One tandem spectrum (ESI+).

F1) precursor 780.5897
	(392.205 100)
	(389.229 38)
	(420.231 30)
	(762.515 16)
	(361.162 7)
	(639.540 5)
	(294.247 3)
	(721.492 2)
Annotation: Ion formula probably C45H83NO7P+. Retention time: 22.8 min.

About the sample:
Sample origin: Homo sapiens
MS platform: LTQ Velos ETD
Material: blood plasma
Method: LC-MS/MS lipidomics positive mode
Clinical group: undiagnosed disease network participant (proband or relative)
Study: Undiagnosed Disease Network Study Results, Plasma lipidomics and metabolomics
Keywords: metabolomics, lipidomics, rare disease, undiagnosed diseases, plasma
